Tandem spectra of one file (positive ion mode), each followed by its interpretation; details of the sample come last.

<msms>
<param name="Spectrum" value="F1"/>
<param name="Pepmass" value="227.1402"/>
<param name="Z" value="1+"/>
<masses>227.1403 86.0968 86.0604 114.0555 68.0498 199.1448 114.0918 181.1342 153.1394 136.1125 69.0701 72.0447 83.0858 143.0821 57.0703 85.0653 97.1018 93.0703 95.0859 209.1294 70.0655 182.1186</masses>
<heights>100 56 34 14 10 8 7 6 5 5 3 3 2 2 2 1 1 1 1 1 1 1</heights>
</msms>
Tentatively cyclo(L-Leu-L-4-Hyp), CC(C)CC1NC(=O)C2CC(O)CN2C1=O or a related isomer (C11H18N2O3, [M+H]+). Likely class: Carboxylic acids and derivatives. Confidence 0.51. Retention time: 8.1 min.
Possible structures for C11H18N2O3 [M+H]+ (probability): cyclo(L-Leu-L-4-Hyp), CC(C)CC1NC(=O)C2CC(O)CN2C1=O 11%; CC(C)CC1NC(=O)C2C(O)CCN2C1=O 6%; CCC(C)C1NC(=O)C2CC(O)CN2C1=O 5%; CCC(C)C1NC(=O)C2C(O)CCN2C1=O 5%; something else 73%
Fragment ions: 68.0498 C4H6N+ (C7H13NO3 lost); 69.0701 C5H9+ (C6H10N2O3 lost); 72.0447 C3H6NO+ (C8H13NO2 lost); 86.0604 C4H8NO+ (C7H11NO2 lost); 86.0968 C5H12N+ (C6H7NO3 lost); 114.0555 C5H8NO2+ (C6H11NO lost); 114.0918 C6H12NO+ (C5H7NO2 lost); 136.1125 C9H14N+ (C2H5NO3 lost); 153.1394 C9H17N2+ (C2H2O3 lost); 181.1342 C10H17N2O+ (CH2O2 lost); 199.1448 C10H19N2O2+ (CO lost); 227.1403 precursor

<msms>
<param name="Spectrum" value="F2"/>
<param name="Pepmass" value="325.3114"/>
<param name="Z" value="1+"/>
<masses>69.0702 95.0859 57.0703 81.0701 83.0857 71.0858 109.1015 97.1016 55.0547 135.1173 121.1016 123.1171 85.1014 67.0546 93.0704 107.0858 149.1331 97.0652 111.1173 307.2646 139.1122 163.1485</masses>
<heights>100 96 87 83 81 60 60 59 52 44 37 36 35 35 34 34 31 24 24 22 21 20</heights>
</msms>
Likely the lipid FA 21:1 (C21H40O2, [M+H]+). Confidence 0.81. Retention time: 8.1 min.
Fragment ions: 55.0547 C4H7+; 57.0703 C4H9+; 67.0546 C5H7+; 69.0702 C5H9+; 71.0858 C5H11+; 81.0701 C6H9+; 83.0857 C6H11+; 85.1014 C6H13+; 93.0704 C7H9+; 95.0859 C7H11+; 97.0652 C6H9O+; 97.1016 C7H13+; 107.0858 C8H11+; 109.1015 C8H13+; 111.1173 C8H15+; 121.1016 C9H13+; 123.1171 C9H15+; 135.1173 C10H15+ (C11H26O2 lost); 139.1122 C9H15O+ (C12H26O lost); 149.1331 C11H17+ (C10H24O2 lost); 163.1485 C12H19+ (C9H22O2 lost)

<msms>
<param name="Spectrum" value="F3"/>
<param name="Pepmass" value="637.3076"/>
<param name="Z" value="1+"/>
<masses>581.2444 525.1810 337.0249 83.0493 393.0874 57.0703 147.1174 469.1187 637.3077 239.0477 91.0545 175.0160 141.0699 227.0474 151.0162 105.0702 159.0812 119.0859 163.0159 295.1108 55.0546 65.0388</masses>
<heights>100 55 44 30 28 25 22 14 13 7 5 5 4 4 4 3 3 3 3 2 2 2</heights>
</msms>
Best ion formula, uncertain: C33H51O8P2+. Confidence 0.66. Retention time: 8.1 min.
Possible structures for C33H50O8P2 [M+H]+ (probability): CC(C)(C)c1ccc(OP2(=O)OCC3(CO2)COP(=O)(Oc2ccc(C(C)(C)C)cc2C(C)(C)C)OC3)c(C(C)(C)C)c1 49%; something else 51%
Fragment ions: 57.0703 C4H9+; 83.0493 C5H7O+; 91.0545 C7H7+; 141.0699 C11H9+; 147.1174 C11H15+; 175.0160 C6H8O4P+; 239.0477 C11H12O4P+; 393.0874 C15H23O8P2+; 469.1187 C21H27O8P2+ (C12H24 lost); 525.1810 C25H35O8P2+ (C8H16 lost); 581.2444 C29H43O8P2+ (C4H8 lost); 637.3077 precursor

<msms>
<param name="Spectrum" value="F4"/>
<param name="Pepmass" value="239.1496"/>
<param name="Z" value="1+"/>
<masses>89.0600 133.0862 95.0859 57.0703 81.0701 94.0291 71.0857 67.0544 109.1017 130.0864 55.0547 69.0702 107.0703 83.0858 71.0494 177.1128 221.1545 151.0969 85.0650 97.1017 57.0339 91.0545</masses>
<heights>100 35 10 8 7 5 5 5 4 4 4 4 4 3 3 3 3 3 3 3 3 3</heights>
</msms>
[M+H]+ of C10H22O6, probably pentaethylene glycol, OCCOCCOCCOCCOCCO. Likely class: Organooxygen compounds. Confidence 0.86. Retention time: 8.1 min.
Possible structures for C10H22O6 [M+H]+ (probability): pentaethylene glycol, OCCOCCOCCOCCOCCO 86%; something else 14%
Fragment ions: 57.0703 C4H9+ (C6H14O6 lost); 67.0544 C5H7+ (C5H16O6 lost); 71.0857 C5H11+ (C5H12O6 lost); 81.0701 C6H9+ (C4H14O6 lost); 89.0600 C4H9O2+ from *CCOCCO; 95.0859 C7H11+ (C3H12O6 lost); 109.1017 C8H13+ (C2H10O6 lost); 133.0862 C6H13O3+ from *CCOCCOCCO

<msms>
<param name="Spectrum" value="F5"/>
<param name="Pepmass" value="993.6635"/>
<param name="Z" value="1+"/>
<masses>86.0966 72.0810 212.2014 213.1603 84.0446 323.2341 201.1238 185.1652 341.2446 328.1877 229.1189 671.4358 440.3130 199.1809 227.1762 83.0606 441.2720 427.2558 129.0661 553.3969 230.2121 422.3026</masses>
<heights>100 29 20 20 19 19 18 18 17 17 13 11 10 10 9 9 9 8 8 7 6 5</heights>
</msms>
Fragments with one fitting formula: 129.0661 C5H9N2O2+, 86.0966 C5H12N+, 84.0446 C4H6NO+, 83.0606 C4H7N2+, 72.0810 C4H10N+. Retention time: 8.2 min.

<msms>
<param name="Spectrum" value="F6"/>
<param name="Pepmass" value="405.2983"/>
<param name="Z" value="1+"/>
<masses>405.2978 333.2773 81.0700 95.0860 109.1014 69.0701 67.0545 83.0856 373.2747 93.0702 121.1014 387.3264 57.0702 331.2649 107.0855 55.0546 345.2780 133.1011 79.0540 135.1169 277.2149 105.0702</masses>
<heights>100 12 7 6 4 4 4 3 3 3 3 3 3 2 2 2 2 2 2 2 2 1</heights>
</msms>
Likely formula C23H42O4 ([M+Na]+, ion C23H42NaO4+). This ion alone may not settle the call. Confidence 0.72. Retention time: 8.3 min.
Fragment ions: 55.0546 C4H7+; 57.0702 C4H9+; 67.0545 C5H7+; 69.0701 C5H9+; 79.0540 C6H7+; 81.0700 C6H9+; 83.0856 C6H11+; 93.0702 C7H9+; 95.0860 C7H11+; 105.0702 C8H9+; 107.0855 C8H11+; 109.1014 C8H13+; 121.1014 C9H13+; 133.1011 C10H13+; 135.1169 C10H15+; 277.2149 C16H30NaO2+ (C7H12O2 lost); 333.2773 C20H38NaO2+ (C3H4O2 lost); 345.2780 C23H37O2+ (H5NaO2 lost); 405.2978 precursor

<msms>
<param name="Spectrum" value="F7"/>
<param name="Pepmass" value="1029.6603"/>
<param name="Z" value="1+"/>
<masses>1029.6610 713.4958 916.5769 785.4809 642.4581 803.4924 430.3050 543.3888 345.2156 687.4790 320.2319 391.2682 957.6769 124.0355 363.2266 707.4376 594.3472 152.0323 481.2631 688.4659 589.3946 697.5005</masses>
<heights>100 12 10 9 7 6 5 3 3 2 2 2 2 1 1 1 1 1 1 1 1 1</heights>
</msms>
Likely formula C51H90N8O12 ([M+Na]+, ion C51H90N8NaO12+). Likely class: Peptidomimetics. This ion alone may not settle the call. Confidence 0.74. Retention time: 8.3 min.

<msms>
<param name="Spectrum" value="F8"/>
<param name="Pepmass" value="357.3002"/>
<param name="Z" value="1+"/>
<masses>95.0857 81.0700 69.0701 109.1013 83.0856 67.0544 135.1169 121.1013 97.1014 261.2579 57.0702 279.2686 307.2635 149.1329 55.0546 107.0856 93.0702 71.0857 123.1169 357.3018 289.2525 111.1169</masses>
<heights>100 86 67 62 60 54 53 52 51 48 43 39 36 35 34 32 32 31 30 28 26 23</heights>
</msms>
Likely the lipid MG 18:1 (C21H40O4, [M+H]+). This scan alone may not settle the call. Confidence 0.84. Retention time: 8.3 min.
Fragment ions: 55.0546 C4H7+; 57.0702 C4H9+; 67.0544 C5H7+; 69.0701 C5H9+; 71.0857 C5H11+; 81.0700 C6H9+; 83.0856 C6H11+; 93.0702 C7H9+; 95.0857 C7H11+; 97.1014 C7H13+; 107.0856 C8H11+; 109.1013 C8H13+; 111.1169 C8H15+; 121.1013 C9H13+; 123.1169 C9H15+; 135.1169 C10H15+; 149.1329 C11H17+; 261.2579 C19H33+ (C2H8O4 lost); 279.2686 C19H35O+ (C2H6O3 lost); 289.2525 C20H33O+ (CH8O3 lost); 307.2635 C20H35O2+ (CH6O2 lost); 357.3018 precursor

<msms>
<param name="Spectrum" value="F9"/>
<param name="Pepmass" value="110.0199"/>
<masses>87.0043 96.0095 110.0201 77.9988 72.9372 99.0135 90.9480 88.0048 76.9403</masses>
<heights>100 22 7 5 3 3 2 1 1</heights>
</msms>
Reads as magnesium adduct ion (MgC2H4N3O+). Confidence 0.92. Retention time: 8.3 min.

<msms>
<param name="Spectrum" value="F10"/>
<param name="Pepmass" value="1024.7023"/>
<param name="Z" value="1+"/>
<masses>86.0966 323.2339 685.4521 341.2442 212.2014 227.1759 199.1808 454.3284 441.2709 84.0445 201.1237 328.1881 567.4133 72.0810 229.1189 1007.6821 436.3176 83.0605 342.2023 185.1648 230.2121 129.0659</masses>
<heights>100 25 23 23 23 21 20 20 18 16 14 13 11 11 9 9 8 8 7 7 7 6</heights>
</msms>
Tentatively Lichenysin G13, CCC(C)CCCCCCC1CC(=O)NC(CCC(N)=O)C(=O)NC(CC(C)C)C(=O)NC(CC(C)C)C(=O)NC(C(C)C)C(=O)NC(CC(=O)O)C(=O)NC(CC(C)C)C(=O)NC(C(C)CC)C(=O)O1 or a related isomer (C51H90N8O12, [M+NH4]+). Likely class: Peptidomimetics. Confidence 0.52. Retention time: 8.3 min.
Fragment ions: 72.0810 C4H10N+; 83.0605 C4H7N2+; 84.0445 C4H6NO+; 86.0966 C5H12N+; 129.0659 C5H9N2O2+; 185.1648 C10H21N2O+; 199.1808 C11H23N2O+; 201.1237 C9H17N2O3+; 212.2014 C13H26NO+; 227.1759 C12H23N2O2+; 230.2121 C13H28NO2+; 323.2339 C18H31N2O3+; 328.1881 C16H22N7O+; 342.2023 C16H28N3O5+

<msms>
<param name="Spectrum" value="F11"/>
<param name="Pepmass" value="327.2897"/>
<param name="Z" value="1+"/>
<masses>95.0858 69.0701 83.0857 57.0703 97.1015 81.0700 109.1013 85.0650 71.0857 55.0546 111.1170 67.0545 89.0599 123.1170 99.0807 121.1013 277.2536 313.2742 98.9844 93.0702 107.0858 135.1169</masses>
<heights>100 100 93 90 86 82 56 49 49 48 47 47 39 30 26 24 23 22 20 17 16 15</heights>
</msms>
Fragments with one fitting formula: 123.1170 C9H15+, 121.1013 C9H13+, 111.1170 C8H15+, 109.1013 C8H13+, 107.0858 C8H11+, 99.0807 C6H11O+, 97.1015 C7H13+, 95.0858 C7H11+, 93.0702 C7H9+, 89.0599 C4H9O2+, 85.0650 C5H9O+, 83.0857 C6H11+, 81.0700 C6H9+, 71.0857 C5H11+, 69.0701 C5H9+, 67.0545 C5H7+, 57.0703 C4H9+, 55.0546 C4H7+. Retention time: 8.4 min.

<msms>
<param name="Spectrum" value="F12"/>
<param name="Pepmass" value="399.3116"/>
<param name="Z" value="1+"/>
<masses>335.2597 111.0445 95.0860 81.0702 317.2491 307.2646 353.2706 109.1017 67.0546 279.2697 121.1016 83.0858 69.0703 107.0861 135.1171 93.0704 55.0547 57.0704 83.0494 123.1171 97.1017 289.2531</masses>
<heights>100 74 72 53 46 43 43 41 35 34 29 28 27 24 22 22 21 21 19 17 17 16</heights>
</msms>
Likely formula C23H42O5 ([M+H]+, ion C23H43O5+). Confidence 0.90. Retention time: 8.4 min.
Possible structures for C23H42O5 [M+H]+ (probability): CCCCCCCCCCCCCCCC1(OC)C=CC(CC(=O)OC)OO1 43%; something else 57%
Fragment ions: 55.0547 C4H7+; 57.0704 C4H9+; 67.0546 C5H7+; 69.0703 C5H9+; 81.0702 C6H9+; 83.0494 C5H7O+; 83.0858 C6H11+; 93.0704 C7H9+; 95.0860 C7H11+; 97.1017 C7H13+; 107.0861 C8H11+; 109.1017 C8H13+; 111.0445 C6H7O2+; 121.1016 C9H13+; 123.1171 C9H15+; 135.1171 C10H15+; 289.2531 C20H33O+ (C3H10O4 lost)

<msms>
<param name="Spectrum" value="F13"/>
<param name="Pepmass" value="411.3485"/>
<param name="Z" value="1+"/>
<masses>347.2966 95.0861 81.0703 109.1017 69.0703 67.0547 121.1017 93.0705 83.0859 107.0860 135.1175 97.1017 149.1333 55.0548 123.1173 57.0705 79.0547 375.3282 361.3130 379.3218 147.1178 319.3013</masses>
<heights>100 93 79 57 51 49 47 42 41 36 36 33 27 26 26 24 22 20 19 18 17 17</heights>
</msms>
The ion is C25H47O4+. Confidence 0.99. Retention time: 8.4 min.
Fragment ions: 55.0548 C4H7+; 57.0705 C4H9+; 67.0547 C5H7+; 69.0703 C5H9+; 79.0547 C6H7+; 81.0703 C6H9+; 83.0859 C6H11+; 93.0705 C7H9+; 95.0861 C7H11+; 97.1017 C7H13+; 107.0860 C8H11+; 109.1017 C8H13+; 121.1017 C9H13+; 123.1173 C9H15+; 135.1175 C10H15+; 147.1178 C11H15+; 149.1333 C11H17+; 379.3218 C24H43O3+ (CH4O lost)

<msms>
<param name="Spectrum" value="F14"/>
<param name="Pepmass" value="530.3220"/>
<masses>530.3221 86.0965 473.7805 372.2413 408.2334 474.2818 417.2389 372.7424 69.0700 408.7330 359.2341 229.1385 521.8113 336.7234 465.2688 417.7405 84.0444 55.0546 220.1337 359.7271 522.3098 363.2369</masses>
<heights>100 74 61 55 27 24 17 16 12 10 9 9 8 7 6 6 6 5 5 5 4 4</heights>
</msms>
Fragments with one fitting formula: 86.0965 C5H12N+, 84.0444 C4H6NO+, 69.0700 C5H9+, 55.0546 C4H7+. Retention time: 8.5 min.

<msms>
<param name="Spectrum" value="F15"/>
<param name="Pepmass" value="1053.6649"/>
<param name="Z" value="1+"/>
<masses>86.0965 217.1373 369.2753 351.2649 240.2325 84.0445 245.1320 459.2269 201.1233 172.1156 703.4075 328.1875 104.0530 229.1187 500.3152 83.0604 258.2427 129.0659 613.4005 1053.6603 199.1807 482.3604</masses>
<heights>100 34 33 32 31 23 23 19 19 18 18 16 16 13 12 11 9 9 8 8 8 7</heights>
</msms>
Fragments with one fitting formula: 129.0659 C5H9N2O2+, 86.0965 C5H12N+, 84.0445 C4H6NO+, 83.0604 C4H7N2+. Retention time: 8.5 min.

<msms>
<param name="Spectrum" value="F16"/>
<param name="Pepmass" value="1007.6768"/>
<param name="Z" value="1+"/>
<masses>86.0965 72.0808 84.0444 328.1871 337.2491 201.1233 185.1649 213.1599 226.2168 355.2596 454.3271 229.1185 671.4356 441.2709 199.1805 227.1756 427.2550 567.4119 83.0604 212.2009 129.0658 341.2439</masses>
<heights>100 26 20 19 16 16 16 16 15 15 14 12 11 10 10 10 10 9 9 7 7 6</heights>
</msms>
Tentatively Lichenysin G13, CCC(C)CCCCCCC1CC(=O)NC(CCC(N)=O)C(=O)NC(CC(C)C)C(=O)NC(CC(C)C)C(=O)NC(C(C)C)C(=O)NC(CC(=O)O)C(=O)NC(CC(C)C)C(=O)NC(C(C)CC)C(=O)O1 or a related isomer (C51H90N8O12, [M+H]+). Likely class: Peptidomimetics. Confidence 0.51. Retention time: 8.6 min.
Fragment ions: 72.0808 C4H10N+; 83.0604 C4H7N2+; 84.0444 C4H6NO+; 86.0965 C5H12N+; 129.0658 C5H9N2O2+; 185.1649 C10H21N2O+; 199.1805 C11H23N2O+; 201.1233 C9H17N2O3+; 212.2009 C13H26NO+; 213.1599 C11H21N2O2+; 226.2168 C14H28NO+; 227.1756 C12H23N2O2+; 229.1185 C10H17N2O4+; 337.2491 C19H33N2O3+; 454.3271 C24H44N3O5+

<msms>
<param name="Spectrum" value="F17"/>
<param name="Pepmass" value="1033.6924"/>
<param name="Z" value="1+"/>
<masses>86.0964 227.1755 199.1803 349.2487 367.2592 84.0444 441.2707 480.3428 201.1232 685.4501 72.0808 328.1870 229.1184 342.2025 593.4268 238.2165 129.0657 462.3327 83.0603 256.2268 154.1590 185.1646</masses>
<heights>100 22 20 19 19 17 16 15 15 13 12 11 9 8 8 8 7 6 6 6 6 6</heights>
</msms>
Fragments with one fitting formula: 154.1590 C10H20N+, 129.0657 C5H9N2O2+, 86.0964 C5H12N+, 84.0444 C4H6NO+, 83.0603 C4H7N2+, 72.0808 C4H10N+. Retention time: 8.6 min.

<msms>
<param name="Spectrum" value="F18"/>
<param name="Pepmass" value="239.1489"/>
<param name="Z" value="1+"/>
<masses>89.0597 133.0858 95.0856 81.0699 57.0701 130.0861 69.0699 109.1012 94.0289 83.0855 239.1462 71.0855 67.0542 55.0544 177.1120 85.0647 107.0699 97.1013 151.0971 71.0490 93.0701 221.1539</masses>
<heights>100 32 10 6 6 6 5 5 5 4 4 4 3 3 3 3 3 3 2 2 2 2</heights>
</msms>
[M+H]+ of C10H22O6, probably pentaethylene glycol, OCCOCCOCCOCCOCCO. Confidence 0.86. Retention time: 8.7 min.
Possible structures for C10H22O6 [M+H]+ (probability): pentaethylene glycol, OCCOCCOCCOCCOCCO 86%; something else 14%
Fragment ions: 57.0701 C4H9+ (C6H14O6 lost); 69.0699 C5H9+ (C5H14O6 lost); 81.0699 C6H9+ (C4H14O6 lost); 83.0855 C6H11+ (C4H12O6 lost); 89.0597 C4H9O2+ from *CCOCCO; 95.0856 C7H11+ (C3H12O6 lost); 109.1012 C8H13+ (C2H10O6 lost); 133.0858 C6H13O3+ from *CCOCCOCCO; 239.1462 precursor

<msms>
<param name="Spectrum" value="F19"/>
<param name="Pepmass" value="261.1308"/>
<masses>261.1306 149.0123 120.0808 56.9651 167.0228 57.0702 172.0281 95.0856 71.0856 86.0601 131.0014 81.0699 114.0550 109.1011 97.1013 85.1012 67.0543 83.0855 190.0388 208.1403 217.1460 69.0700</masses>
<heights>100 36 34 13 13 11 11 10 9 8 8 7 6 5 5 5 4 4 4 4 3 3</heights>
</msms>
Fragments with one fitting formula: 120.0808 C8H10N+, 114.0550 C5H8NO2+, 109.1011 C8H13+, 97.1013 C7H13+, 95.0856 C7H11+, 86.0601 C4H8NO+, 85.1012 C6H13+, 83.0855 C6H11+, 81.0699 C6H9+, 71.0856 C5H11+, 69.0700 C5H9+, 67.0543 C5H7+, 57.0702 C4H9+. Retention time: 8.7 min.

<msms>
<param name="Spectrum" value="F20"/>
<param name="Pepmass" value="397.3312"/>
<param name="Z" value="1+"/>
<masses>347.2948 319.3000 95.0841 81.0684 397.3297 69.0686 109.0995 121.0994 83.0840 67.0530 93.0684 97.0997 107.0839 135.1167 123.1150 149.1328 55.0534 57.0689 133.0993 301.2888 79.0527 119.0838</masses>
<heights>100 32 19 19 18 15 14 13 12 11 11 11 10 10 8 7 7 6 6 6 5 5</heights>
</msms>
The ion is C24H45O4+. This ion alone may not settle the call. Retention time: 8.8 min.

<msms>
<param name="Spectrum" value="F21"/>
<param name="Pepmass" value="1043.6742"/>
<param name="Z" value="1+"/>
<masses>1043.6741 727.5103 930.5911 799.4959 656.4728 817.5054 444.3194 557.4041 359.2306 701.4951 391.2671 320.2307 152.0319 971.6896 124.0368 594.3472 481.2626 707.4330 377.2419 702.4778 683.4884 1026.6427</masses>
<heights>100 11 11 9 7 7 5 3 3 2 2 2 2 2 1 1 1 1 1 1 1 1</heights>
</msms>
Tentatively CCCCCCCCCCCC1CC(=O)NC(CCC(N)=O)C(=O)NC(CC(C)C)C(=O)NC(CC(C)C)C(=O)NC(C(C)C)C(=O)NC(CC(=O)O)C(=O)NC(CC(C)C)C(=O)NC(C(C)CC)C(=O)O1 or a related isomer (C52H92N8O12, [M+Na]+). Confidence 0.52. Retention time: 8.8 min.
Fragment ions: 320.2307 C16H31N3NaO2+; 1026.6427 C52H89N7NaO12+ (NH3 lost); 1043.6741 precursor

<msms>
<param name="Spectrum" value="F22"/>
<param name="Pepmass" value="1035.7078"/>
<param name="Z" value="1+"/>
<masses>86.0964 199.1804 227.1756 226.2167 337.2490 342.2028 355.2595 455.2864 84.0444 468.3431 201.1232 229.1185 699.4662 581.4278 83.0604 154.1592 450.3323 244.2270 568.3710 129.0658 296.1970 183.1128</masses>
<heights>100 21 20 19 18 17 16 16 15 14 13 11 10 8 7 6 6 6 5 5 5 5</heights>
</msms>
Likely formula C53H94N8O12 ([M+H]+, ion C53H95N8O12+). Confidence 0.80. Retention time: 8.9 min.
Possible structures for C53H94N8O12 [M+H]+ (probability): Lichenysin G15, CCC(C)C1NC(=O)C(CC(C)C)NC(=O)C(CC(=O)O)NC(=O)C(C(C)C)NC(=O)C(CC(C)C)NC(=O)C(CC(C)C)NC(=O)C(CCC(N)=O)NC(=O)CC(CCCCCCCCCC(C)C)OC1=O 28%; Bacilohydrin A, CCC(C)CCCCCCCCC1CC(=O)NC(CCC(N)=O)C(=O)NC(CC(C)C)C(=O)NC(CC(C)C)C(=O)NC(C(C)C)C(=O)NC(CC(=O)O)C(=O)NC(CC(C)C)C(=O)NC(C(C)CC)C(=O)O1 27%; Halobacillin, CCCCCCCCCCCCC1CC(=O)NC(CCC(N)=O)C(=O)NC(CC(C)C)C(=O)NC(CC(C)C)C(=O)NC(C(C)C)C(=O)NC(CC(=O)O)C(=O)NC(CC(C)C)C(=O)NC(C(C)CC)C(=O)O1 15%; something else 30%
Fragment ions: 83.0604 C4H7N2+; 84.0444 C4H6NO+; 86.0964 C5H12N+; 129.0658 C5H9N2O2+; 154.1592 C10H20N+; 183.1128 C9H15N2O2+; 199.1804 C11H23N2O+; 201.1232 C9H17N2O3+; 226.2167 C14H28NO+; 227.1756 C12H23N2O2+; 229.1185 C10H17N2O4+; 244.2270 C14H30NO2+; 296.1970 C15H26N3O3+; 337.2490 C19H33N2O3+

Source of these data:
Source: Bacillus licheniformis
MS platform: Q Exactive Plus
Preparation in this study: Bacterial cultures extracted with ethyl acetate; Q Exactive Plus, electrospray positive mode.
Material: bacterial culture extract from marine coral isolate
Extract: ethyl acetate
Method: Q Exactive Plus, positive ESI
Title: 18 Bacterial Strains 03092020
